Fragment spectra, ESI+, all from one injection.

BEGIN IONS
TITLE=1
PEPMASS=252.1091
120.0803 5 C8H10N+
125.0696 14
136.0134 2
136.0612 85 C5H6N5+
137.0477 14
154.0716 2
162.0774 3
166.1293 3
167.1175 16
193.0954 2
194.1222 8
195.1133 100
196.1178 4
END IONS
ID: Ion formula C10H14N5O3+; adduct and structure open. Confidence 1.00. Eluted at 0.4 min.

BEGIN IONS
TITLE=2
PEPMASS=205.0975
115.0571 18
116.0601 10
117.0544 10
118.0651 98 C8H8N+ (C3H5NO2 lost)
119.0630 9
128.0442 5
128.9847 3
130.0663 14 C9H8N+ (C2H5NO2 lost)
131.0737 5
132.0452 5 C8H6NO+ (C3H7NO lost)
132.0757 33
142.0175 5
142.0574 14
143.0461 8
143.0707 36
144.0804 35 C10H10N+ (CH3NO2 lost)
145.0762 4
146.0592 100 C9H8NO+ (C2H5NO lost)
147.0604 10
155.0625 6
156.0840 5
159.0879 7
160.0725 9
170.0348 5
170.0635 19
188.0031 4
188.0714 26 C11H10NO2+ (NH3 lost)
188.9794 4
END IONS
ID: C11H13N2O2+; most likely C11H12N2O2 as [M+H]+. No structure assigned. This scan alone may not settle the call. Confidence 0.93. Eluted at 0.8 min.
Ranked candidates for C11H12N2O2 [M+H]+: Tryptophan, NC(Cc1c[nH]c2ccccc12)C(=O)O, p=30%; something else, p=70%

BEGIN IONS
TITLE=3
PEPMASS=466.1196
109.0645 12 C7H9O+
126.0203 33 C2H8NO3S+
136.0768 6 C8H10NO+
137.0867 7
140.0731 6
149.0919 10
165.0393 7
165.0917 95 C10H13O2+
166.0932 23
173.0920 6
185.1207 6
187.1084 8
201.1258 11 C14H17O+
205.1201 7 C13H17O2+
211.1477 6 C16H19+
215.1121 11
222.0785 31 C8H16NO4S+
223.0714 7
229.0936 6
234.0781 32 C9H16NO4S+
236.0887 6
241.0897 6
243.1372 37 C16H19O2+
244.9644 14
245.0473 100
246.0535 16
247.0275 6 C9H11O6S+
247.0507 7
252.1171 7
255.1075 7
261.1442 20
331.2121 6
341.0762 9
341.1077 15
375.1461 6 C17H27O7S+ (CHNO2S lost)
451.0976 6
END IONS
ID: C18H28NO9S2+; most likely C18H27NO9S2 as [M+H]+. No structure assigned. This scan alone may not settle the call. Confidence 0.89. Eluted at 3.2 min.
Ranked candidates for C18H27NO9S2 [M+H]+: Cc1c(C)c2c(c(C)c1OS(=O)(=O)O)CCC(C)(CCC(=O)NCCS(=O)(=O)O)O2 (in silico), p=20%; something else, p=80%

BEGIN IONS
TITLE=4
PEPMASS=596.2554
107.0866 8 C8H11+
121.1019 8 C9H13+
126.0193 20 C5H4NO3+
135.1181 10 C10H15+
145.1014 13 C11H13+
149.0967 12 C10H13O+
157.1033 7 C9H17S+
173.1346 12 C10H21S+
183.1158 9 C14H15+
187.1495 8
189.1626 15 C14H21+
199.1486 29 C15H19+
200.1493 10
201.1601 8
208.0636 33 C7H14NO4S+
209.1303 29 C16H17+
213.1644 28 C16H21+
227.1430 44 C16H19O+
227.1768 25 C17H23+
228.1402 11 C12H22NOS+
228.1835 9
229.1529 55
230.1573 9
241.1659 8
241.1957 8
243.1761 14
281.1819 8
319.1674 8 C22H23O2+
319.2408 44 C24H31+
320.2425 9
337.2519 74 C24H33O+
338.2502 23
352.1488 9
462.2666 100
463.2712 19
464.2752 11
END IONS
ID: [M+H]+ of C26H45NO10S2; a weak lead is 3-Sulfocholyltaurine, CC(CCC(=O)NCCS(=O)(=O)O)C1CCC2C3C(O)CC4CC(OS(=O)(=O)O)CCC4(C)C3CC(O)C12C or something close to it. Class: Steroids and steroid derivatives. Confidence 0.52. Eluted at 3.6 min.
Ranked candidates for C26H45NO10S2 [M+H]+: 3-Sulfocholyltaurine, CC(CCC(=O)NCCS(=O)(=O)O)C1CCC2C3C(O)CC4CC(OS(=O)(=O)O)CCC4(C)C3CC(O)C12C, p=40%; CC(CCC(=O)NCCS(=O)(=O)O)C1CCC2C3C(OS(=O)(=O)O)CC4CC(O)CCC4(C)C3CC(O)C12C, p=13%; CC(CCC(=O)NCCS(=O)(=O)O)C1CCC2C3C(OS(=O)(=O)O)C(O)C4CC(O)CCC4(C)C3CCC12C, p=6%; something else, p=41%

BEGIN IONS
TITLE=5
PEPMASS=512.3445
148.0044 9
157.1038 6
157.1322 19
158.1390 6 C6H16N5+
164.0383 3
169.0916 3
185.0801 4
185.1286 24 C9H17N2O2+
201.1638 3
208.0631 3
208.9990 4
209.1603 5 C7H21N4O3+
215.1381 100 C10H19N2O3+
216.1415 7
217.1235 4
217.1468 4
245.1420 3
259.1657 4
279.2287 4
298.2185 5
299.9818 4
328.2231 6 C16H30N3O4+
329.2239 5
352.2180 4
352.2680 4
354.1237 4
452.0945 5
462.2493 3
END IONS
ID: Best ion formula, uncertain: C25H46N5O6+. Confidence 0.76. Eluted at 3.7 min.
Ranked candidates for C25H45N5O6 [M+H]+: CCC(C)C(NC(=O)C(C)N)C(=O)NC(CC(C)C)C(=O)N1CCCC1C(=O)NC(C(=O)O)C(C)C (in silico), p=4%; CC(C)CC(NC(=O)C(C)N)C(=O)NC(CC(C)C)C(=O)N1CCCC1C(=O)NC(C(=O)O)C(C)C (in silico), p=4%; CCC(C)C(NC(=O)C(C)N)C(=O)NC(C(=O)N1CCCC1C(=O)NC(C(=O)O)C(C)C)C(C)CC (in silico), p=3%; something else, p=89%

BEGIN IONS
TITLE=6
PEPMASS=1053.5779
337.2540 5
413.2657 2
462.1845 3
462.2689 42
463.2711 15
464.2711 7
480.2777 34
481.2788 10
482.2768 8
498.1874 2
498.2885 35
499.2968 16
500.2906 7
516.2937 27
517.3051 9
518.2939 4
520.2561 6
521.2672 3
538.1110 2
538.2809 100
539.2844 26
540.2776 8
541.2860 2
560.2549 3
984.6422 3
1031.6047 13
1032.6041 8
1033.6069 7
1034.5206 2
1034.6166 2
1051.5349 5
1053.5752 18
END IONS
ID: Ion formula C52H90N2NaO14S2+; adduct and structure open. Class: Steroids and steroid derivatives. Confidence 1.00. Eluted at 4.3 min.

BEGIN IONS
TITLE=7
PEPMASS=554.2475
148.0030 2
337.2352 1
377.2364 1
395.2447 2
395.2720 2
396.2506 1
397.3013 1
413.2616 1 C28H33N2O+
414.2586 1
415.3250 2
462.2591 1
475.3017 1
476.3410 1
477.3278 1
484.2567 3
485.2186 1 C27H33O8+ (C2H3N3 lost)
485.2521 1
491.2659 1
491.3328 1
492.3435 1
500.2120 3
501.2258 1
502.2578 3
518.1760 1
518.2233 4 C29H32N3O6+ (2 H2O lost)
519.2402 1
520.2319 1
520.2730 1
521.2734 1
536.2364 13 C29H34N3O7+ (H2O lost)
537.2368 4
538.2304 2
538.2947 1
552.3138 1
552.3976 1
554.2465 100 C29H36N3O8+ (precursor)
END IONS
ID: Best ion formula, uncertain: C29H36N3O8+. This scan alone may not settle the call. Confidence 0.72. Eluted at 4.4 min.

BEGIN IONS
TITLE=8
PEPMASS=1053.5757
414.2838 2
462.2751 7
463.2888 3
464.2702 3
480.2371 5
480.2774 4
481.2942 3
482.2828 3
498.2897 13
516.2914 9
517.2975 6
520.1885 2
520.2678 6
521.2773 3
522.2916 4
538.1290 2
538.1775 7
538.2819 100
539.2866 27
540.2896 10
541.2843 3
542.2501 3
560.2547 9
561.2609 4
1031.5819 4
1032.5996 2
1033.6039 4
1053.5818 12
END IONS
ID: Ion formula C52H90N2NaO14S2+; adduct and structure open. Some main peaks are unassigned, so the spectrum may be mixed. Eluted at 4.4 min.

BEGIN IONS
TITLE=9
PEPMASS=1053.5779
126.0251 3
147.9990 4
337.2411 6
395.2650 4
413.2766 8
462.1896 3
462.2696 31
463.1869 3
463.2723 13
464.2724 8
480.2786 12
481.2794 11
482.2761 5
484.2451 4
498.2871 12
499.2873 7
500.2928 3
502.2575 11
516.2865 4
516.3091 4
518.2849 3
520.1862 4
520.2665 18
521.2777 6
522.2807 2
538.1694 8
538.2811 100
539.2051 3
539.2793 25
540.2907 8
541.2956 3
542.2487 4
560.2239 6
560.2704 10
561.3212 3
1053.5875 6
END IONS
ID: Ion formula C52H90N2NaO14S2+; adduct and structure open. Some main peaks are unassigned, so the spectrum may be mixed. Eluted at 4.4 min.

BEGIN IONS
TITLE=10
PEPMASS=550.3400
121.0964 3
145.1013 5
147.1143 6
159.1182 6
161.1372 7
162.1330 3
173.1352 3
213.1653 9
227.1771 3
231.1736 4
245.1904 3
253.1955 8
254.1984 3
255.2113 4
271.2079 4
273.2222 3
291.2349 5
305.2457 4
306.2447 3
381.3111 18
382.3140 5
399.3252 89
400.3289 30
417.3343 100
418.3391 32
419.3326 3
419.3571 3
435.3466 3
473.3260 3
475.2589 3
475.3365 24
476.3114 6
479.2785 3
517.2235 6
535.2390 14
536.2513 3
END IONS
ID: Ion formula C27H52NO8S+; adduct and structure open. Eluted at 4.8 min.

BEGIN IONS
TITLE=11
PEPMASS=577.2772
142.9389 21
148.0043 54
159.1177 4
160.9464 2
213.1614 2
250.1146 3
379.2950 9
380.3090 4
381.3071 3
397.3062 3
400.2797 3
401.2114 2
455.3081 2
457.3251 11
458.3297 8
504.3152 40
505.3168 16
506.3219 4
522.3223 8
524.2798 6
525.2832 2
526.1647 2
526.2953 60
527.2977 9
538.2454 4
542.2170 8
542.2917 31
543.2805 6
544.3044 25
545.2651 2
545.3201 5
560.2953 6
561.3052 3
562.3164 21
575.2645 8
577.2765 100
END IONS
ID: Best ion formula, uncertain: C32H42NaO8+. The call may need more than this one scan. Eluted at 4.9 min.

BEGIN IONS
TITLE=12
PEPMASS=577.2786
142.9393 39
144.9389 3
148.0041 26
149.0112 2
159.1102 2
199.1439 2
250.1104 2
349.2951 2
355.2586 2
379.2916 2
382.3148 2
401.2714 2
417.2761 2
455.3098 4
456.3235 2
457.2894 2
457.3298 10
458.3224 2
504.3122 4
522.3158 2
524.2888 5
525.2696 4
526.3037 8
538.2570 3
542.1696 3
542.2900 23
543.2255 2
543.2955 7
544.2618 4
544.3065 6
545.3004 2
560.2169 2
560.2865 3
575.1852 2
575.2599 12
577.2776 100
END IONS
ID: Best ion formula, uncertain: C32H42NaO8+. The call may need more than this one scan. Eluted at 5.0 min.

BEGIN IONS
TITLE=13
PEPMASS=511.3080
107.0865 26 C8H11+
121.0992 11
123.1161 13 C9H15+
133.0962 19
145.1005 42 C11H13+
147.1165 32 C11H15+
149.1319 14 C11H17+
157.1019 14 C12H13+
159.1166 41 C12H15+
161.1307 35 C12H17+
171.1197 19 C10H19S+
173.1315 20 C13H17+
185.1283 21
187.1453 20
199.1502 28 C12H23S+
201.1642 17 C15H21+
213.1606 36
214.1593 13
215.1798 19 C16H23+
225.1604 11
227.1787 23 C17H23+
231.1729 15 C16H23O+
253.1962 42
255.2144 20 C16H31S+
269.2260 11 C20H29+
271.1952 19
281.2135 13 C17H29O3+
283.2452 12 C18H35S+
287.2343 11 C20H31O+
299.2366 18 C21H31O+
377.3205 21 C25H45S+
395.3273 100
396.3200 19
413.3311 80
414.3376 30
431.3487 58 C28H47O3+ (SO3 lost)
END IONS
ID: C28H47O6S+; most likely C28H50O8S as [M+H-2H2O]+. No structure assigned. Class: Steroids and steroid derivatives. Confidence 0.77. Eluted at 5.1 min.

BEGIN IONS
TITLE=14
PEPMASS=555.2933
142.9402 5 C2NaO4S+
145.0972 4
147.1158 3
148.0057 5
161.1289 3
199.1531 4 C12H23S+
207.1451 3
215.1753 3
227.1837 3
234.9632 2
236.0573 3
239.1709 5
241.1904 2
253.1967 5
264.2194 3
264.2664 15
265.2673 6
298.8286 2
321.2542 6
322.2666 4
331.2329 3
332.1062 3
457.3192 15 C25H45O7+ (C2H3NaOS lost)
458.3206 5
474.3404 3
475.3376 100 C27H48NaO5+ (SO3 lost)
476.2516 3
476.3353 29
477.3387 5
489.3524 3
502.2455 4
504.2596 4
504.3282 3
520.2459 3
520.3184 3
536.2628 3
END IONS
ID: C27H48NaO8S+; most likely C27H48O8S as [M+Na]+. No structure assigned. Confidence 0.79. Eluted at 5.2 min.

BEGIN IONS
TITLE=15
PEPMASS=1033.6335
271.2073 3
365.3203 15
366.3209 4
383.3287 100 C27H43O+
384.3327 28
385.3338 4
401.3396 31 C27H45O2+
402.3449 10
419.3525 3
462.2703 3
463.2834 12
464.2888 4
481.2968 66
482.2990 19
483.2997 6
END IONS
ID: Best ion formula, uncertain: C54H97O14S2+. Confidence 0.57. Eluted at 5.4 min.

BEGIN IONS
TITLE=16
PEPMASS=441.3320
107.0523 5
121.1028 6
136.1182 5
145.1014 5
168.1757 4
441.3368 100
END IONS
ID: Best ion formula, uncertain: C27H46NaO3+. This scan alone may not settle the call. Eluted at 5.4 min.

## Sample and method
Source given for the study: animalia
Mass spectrometer: maXis
Preparation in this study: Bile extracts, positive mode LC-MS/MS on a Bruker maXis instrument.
Material: bile
Method: positive mode LC-MS/MS, maXis
Dataset: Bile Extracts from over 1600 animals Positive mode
Keywords: Bile Acids, Animals, Bile Salts
MassIVE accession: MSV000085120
